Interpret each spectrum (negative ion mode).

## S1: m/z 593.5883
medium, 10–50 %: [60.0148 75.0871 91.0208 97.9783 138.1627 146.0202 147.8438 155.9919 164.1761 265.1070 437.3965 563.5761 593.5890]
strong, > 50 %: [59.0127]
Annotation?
Tentative composition C39H77O3-. Retention 17.0 min. Energy setting: 30.

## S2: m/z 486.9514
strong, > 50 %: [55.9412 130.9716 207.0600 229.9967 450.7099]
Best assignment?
Likely inorganic or metal-containing ion. Estimated probability 0.65. Retention 17.0 min. Energy setting: 30.

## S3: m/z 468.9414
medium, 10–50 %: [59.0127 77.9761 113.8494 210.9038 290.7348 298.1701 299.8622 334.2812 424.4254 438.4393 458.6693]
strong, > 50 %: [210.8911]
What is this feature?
Likely inorganic or metal-containing ion. Estimated probability 0.65. Retention 17.0 min. Energy setting: 30.

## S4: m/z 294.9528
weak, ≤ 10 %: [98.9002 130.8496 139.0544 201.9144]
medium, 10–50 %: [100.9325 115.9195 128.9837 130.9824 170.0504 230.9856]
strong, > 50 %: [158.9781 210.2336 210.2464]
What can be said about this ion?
Likely inorganic or metal-containing ion. Estimated probability 0.65. Retention 17.1 min. Energy setting: 30.

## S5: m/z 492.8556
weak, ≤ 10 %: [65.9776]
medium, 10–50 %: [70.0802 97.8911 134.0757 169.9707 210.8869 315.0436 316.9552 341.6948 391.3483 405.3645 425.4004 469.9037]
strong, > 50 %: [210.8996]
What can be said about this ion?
Likely inorganic or metal-containing ion. Estimated probability 0.65. Retention 17.1 min. Energy setting: 30.

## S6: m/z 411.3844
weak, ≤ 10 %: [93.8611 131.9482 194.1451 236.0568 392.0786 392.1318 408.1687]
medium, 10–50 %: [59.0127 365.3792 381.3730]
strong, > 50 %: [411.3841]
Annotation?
Precursor loses CH2O to 381.3730, CH2O2 to 365.3792. Formula: undetermined. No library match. Retention 17.1 min. Energy setting: 30.

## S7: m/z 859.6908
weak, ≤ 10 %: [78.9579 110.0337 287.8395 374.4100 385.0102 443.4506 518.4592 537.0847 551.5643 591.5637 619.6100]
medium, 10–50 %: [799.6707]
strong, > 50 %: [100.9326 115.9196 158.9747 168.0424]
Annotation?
Tentative composition C48H96N2O8P-. Some main peaks are unassigned, so the spectrum may be mixed. The spectrum may be mixed. Retention 17.2 min. Energy setting: 30.

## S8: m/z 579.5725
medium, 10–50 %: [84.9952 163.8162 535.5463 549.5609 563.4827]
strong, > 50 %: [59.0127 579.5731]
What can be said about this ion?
Tentative composition C38H75O3-. Retention 17.2 min. Energy setting: 30.

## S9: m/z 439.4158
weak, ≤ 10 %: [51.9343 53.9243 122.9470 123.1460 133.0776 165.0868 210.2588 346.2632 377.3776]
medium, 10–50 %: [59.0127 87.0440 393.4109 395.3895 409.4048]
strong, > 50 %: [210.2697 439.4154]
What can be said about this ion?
Tentative composition C28H55O3-. This spectrum alone may not be enough to confirm it. Retention 17.2 min. Energy setting: 30.

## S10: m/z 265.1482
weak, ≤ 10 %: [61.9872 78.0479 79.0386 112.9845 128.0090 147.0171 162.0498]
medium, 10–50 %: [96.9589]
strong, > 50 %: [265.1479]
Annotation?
The ion is C12H25O4S-. Retention 17.2 min. Energy setting: 30.

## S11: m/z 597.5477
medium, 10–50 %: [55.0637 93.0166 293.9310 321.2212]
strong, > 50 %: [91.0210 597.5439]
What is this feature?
Tentative composition C37H73O5-. Another ion of the same compound would help confirm this. Some main peaks are unassigned, so the spectrum may be mixed. Retention 17.2 min. Energy setting: 30.

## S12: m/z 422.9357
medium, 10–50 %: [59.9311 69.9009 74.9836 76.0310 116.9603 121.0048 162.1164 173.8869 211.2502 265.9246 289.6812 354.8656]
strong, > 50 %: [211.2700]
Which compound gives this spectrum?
Likely inorganic or metal-containing ion. Estimated probability 0.65. Retention 17.3 min. Energy setting: 30.

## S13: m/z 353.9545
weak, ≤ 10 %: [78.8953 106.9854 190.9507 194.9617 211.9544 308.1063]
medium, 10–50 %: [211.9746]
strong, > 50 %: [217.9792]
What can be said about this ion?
Likely inorganic or metal-containing ion. Estimated probability 0.80. Retention 17.3 min. Energy setting: 30.

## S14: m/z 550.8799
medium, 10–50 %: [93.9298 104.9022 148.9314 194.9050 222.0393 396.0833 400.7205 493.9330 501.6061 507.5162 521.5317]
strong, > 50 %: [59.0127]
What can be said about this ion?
Likely inorganic or metal-containing ion. Estimated probability 0.65. Retention 17.3 min. Energy setting: 30.

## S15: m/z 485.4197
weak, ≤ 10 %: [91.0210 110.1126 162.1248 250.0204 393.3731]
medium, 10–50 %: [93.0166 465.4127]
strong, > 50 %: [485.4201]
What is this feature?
Precursor loses HF to 465.4127. Formula: undetermined. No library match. The spectrum may be mixed. Retention 17.3 min. Energy setting: 30.

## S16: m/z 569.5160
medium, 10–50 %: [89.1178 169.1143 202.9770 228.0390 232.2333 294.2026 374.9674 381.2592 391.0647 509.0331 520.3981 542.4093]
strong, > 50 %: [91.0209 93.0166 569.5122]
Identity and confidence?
Tentative composition C35H69O5-. Another ion of the same compound would help confirm this. Some main peaks are unassigned, so the spectrum may be mixed. Retention 17.4 min. Energy setting: 30.

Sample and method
MS platform: Thermo Q Exactive HF-X Orbitrap
Study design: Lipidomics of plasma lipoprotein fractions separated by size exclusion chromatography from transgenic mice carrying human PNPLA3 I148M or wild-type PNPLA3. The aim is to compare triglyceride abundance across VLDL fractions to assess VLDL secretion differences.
Sample metadata: method: reversed phase C30, polarity switching; run type: pooled QC; material: Blood (plasma); sample source: Plasma VLDL Fraction; sec fraction: QC Pool
Project: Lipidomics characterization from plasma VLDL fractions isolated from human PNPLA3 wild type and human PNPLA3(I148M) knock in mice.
